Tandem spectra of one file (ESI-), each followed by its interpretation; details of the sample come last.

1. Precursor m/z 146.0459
59.599 143
74.755 140
90.552 154
102.056 999 C4H8NO2- (loss of CO2)
118.450 182
128.035 410 C5H6NO3- (loss of H2O)
146.046 294 C5H8NO4- precursor
-> [M-H]- of C5H9NO4: glutamic acid, NC(CCC(=O)O)C(=O)O. (p = 0.96). Elutes at 525 s. CE 57.
Chance of each structure for C5H9NO4 [M-H]-: glutamic acid, NC(CCC(=O)O)C(=O)O, p=0.96 | other, p=0.04

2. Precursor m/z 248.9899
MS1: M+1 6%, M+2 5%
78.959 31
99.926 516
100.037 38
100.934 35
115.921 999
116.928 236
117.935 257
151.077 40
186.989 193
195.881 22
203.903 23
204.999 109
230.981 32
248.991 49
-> Likely inorganic or metal-containing ion. (p = 0.80). Elutes at 526 s. CE 57.

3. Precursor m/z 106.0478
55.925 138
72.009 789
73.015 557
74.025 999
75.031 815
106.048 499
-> No formula scored well. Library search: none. Elutes at 520 s. CE 57.

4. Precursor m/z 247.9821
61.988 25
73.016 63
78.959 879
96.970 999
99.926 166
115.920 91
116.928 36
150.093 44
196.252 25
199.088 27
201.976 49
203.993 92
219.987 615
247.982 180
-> Likely inorganic or metal-containing ion. (p = 0.80) The spectrum may be mixed. Elutes at 519 s. CE 57.

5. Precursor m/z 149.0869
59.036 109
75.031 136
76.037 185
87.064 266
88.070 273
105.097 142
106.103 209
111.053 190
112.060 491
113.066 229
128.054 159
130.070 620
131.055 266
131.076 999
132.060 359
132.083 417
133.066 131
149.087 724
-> Losses from the precursor: NH3 to 132.060, H2O to 131.076, CO2 to 105.097. No formula scored well. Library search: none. Elutes at 517 s. CE 57.

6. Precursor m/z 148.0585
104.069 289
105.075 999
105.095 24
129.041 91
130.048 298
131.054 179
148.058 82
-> Losses from the precursor: H2O to 130.048, CO2 to 104.069. No formula scored well. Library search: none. Elutes at 524 s. CE 57.

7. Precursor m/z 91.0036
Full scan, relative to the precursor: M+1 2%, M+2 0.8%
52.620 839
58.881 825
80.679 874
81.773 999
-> Best ion formula, uncertain: C2H3O4-. This scan alone may not settle the call. Much of the strong signal is not assigned to this ion. Elutes at 516 s. CE 57.

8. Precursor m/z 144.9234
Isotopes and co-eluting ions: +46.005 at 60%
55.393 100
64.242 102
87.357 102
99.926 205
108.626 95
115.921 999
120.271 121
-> Likely inorganic or metal-containing ion. (p = 0.80). Elutes at 521 s. CE 57.

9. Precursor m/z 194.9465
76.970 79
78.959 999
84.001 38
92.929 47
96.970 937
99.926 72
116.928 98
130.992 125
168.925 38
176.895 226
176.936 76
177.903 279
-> Likely inorganic or metal-containing ion. (p = 0.80). Elutes at 523 s. CE 57.

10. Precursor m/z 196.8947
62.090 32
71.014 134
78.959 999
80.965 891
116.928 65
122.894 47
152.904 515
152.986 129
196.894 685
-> Likely inorganic or metal-containing ion. (p = 0.80) The spectrum may be mixed. Elutes at 523 s. CE 57.

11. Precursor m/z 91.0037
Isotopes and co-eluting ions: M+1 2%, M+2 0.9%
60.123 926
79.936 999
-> Best ion formula, uncertain: C2H3O4-. This scan alone may not settle the call. Much of the strong signal is not assigned to this ion. Elutes at 520 s. CE 57.

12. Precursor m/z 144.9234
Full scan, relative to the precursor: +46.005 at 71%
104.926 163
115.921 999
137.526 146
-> Likely inorganic or metal-containing ion. This scan alone may not settle the call. (p = 0.77). Elutes at 527 s. CE 57.

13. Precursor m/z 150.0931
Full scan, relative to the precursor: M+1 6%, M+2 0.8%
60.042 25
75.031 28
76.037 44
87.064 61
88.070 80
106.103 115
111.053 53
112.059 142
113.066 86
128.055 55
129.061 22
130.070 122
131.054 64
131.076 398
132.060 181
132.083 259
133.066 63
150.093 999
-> Losses from the precursor: H2O to 132.083, CO2 to 106.103. No formula scored well. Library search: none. Elutes at 517 s. CE 57.

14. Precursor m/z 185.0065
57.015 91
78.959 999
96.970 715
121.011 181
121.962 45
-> Likely inorganic or metal-containing ion. (p = 0.80). Elutes at 517 s. CE 57.

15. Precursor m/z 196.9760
71.014 128 C3H3O2-
78.959 610
80.965 999 HO3S-
116.929 31
152.904 255
152.986 169 C3H5O5S- (loss of CO2)
196.976 230 C4H5O7S- precursor
-> Tentatively Sulfosuccinic acid, O=C(O)CC(C(=O)O)S(=O)(=O)O (C4H6O7S, [M-H]-). (p = 0.52). Elutes at 524 s. CE 57.
Chance of each structure for C4H6O7S [M-H]-: Sulfosuccinic acid, O=C(O)CC(C(=O)O)S(=O)(=O)O, p=0.52 | 2-(sulfomethyl)propanedioic acid, O=C(O)C(CS(=O)(=O)O)C(=O)O, p=0.07 | other, p=0.41

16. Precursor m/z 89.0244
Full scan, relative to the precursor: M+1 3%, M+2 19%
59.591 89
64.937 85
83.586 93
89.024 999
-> Best ion formula, uncertain: C3H5O3-. This scan alone may not settle the call. Elutes at 524 s. CE 57.

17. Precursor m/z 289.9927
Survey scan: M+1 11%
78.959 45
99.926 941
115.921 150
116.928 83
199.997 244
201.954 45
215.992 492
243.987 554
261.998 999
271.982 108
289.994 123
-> Losses from the precursor: H2O to 271.982, CO to 261.998, CH2O2 to 243.987, C2H2O3 to 215.992. No formula scored well. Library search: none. Elutes at 525 s. CE 57.

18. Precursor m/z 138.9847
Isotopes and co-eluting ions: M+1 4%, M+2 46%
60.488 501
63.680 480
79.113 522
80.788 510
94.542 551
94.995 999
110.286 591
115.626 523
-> Ion formula C3HF2O4-; adduct and structure open. This scan alone may not settle the call. Much of the strong signal is not assigned to this ion. Elutes at 522 s. CE 57.

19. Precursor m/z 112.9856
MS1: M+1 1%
58.550 22
68.996 999 CF3- (loss of CO2)
92.395 29
103.829 22
-> C2F3O2-; most likely C2HF3O2 as [M-H]-. No structure assigned. Likely class: Carboxylic acids and derivatives. This scan alone may not settle the call. (p = 0.91). Elutes at 519 s. CE 57.
Chance of each structure for C2HF3O2 [M-H]-: Trifluoroacetic acid, O=C(O)C(F)(F)F, p=0.44 | 2,2-difluoro-2-hydroxyacetyl fluoride, O=C(F)C(O)(F)F, p=0.12 | fluoro 2,2-difluoroacetate, O=C(OF)C(F)F, p=0.03 | other, p=0.41

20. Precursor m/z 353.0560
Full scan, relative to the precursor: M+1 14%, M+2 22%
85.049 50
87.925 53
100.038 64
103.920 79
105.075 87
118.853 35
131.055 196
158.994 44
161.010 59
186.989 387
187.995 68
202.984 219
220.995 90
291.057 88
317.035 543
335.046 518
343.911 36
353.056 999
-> Losses from the precursor: H2O to 335.046, 2 H2O to 317.035. No formula scored well. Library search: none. Elutes at 526 s. CE 57.

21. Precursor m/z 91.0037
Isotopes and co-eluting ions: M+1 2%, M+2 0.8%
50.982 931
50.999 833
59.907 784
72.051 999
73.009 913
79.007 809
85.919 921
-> Best ion formula, uncertain: C2H3O4-. This scan alone may not settle the call. Much of the strong signal is not assigned to this ion. Elutes at 525 s. CE 57.

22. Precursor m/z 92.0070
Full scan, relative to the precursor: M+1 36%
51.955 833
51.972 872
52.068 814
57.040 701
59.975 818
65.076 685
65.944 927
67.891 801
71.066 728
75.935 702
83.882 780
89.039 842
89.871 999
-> Likely inorganic or metal-containing ion. (p = 0.65). Elutes at 520 s. CE 57.

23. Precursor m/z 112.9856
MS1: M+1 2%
63.873 25
68.996 999 CF3- (loss of CO2)
112.985 46 C2F3O2- precursor
-> C2F3O2-; most likely C2HF3O2 as [M-H]-. No structure assigned. This scan alone may not settle the call. (p = 0.91). Elutes at 523 s. CE 57.
Chance of each structure for C2HF3O2 [M-H]-: Trifluoroacetic acid, O=C(O)C(F)(F)F, p=0.44 | 2,2-difluoro-2-hydroxyacetyl fluoride, O=C(F)C(O)(F)F, p=0.12 | fluoro 2,2-difluoroacetate, O=C(OF)C(F)F, p=0.03 | other, p=0.41

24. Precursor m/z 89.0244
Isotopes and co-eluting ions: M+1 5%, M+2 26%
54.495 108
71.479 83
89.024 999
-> Best ion formula, uncertain: C3H5O3-. This scan alone may not settle the call. Elutes at 519 s. CE 57.

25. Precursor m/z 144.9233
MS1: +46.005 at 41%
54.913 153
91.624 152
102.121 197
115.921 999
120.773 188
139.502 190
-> Likely inorganic or metal-containing ion. This scan alone may not settle the call. (p = 0.78). Elutes at 516 s. CE 57.

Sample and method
Mass spectrometer: Thermo Q Exactive HF hybrid Orbitrap
Run type: blank
Title: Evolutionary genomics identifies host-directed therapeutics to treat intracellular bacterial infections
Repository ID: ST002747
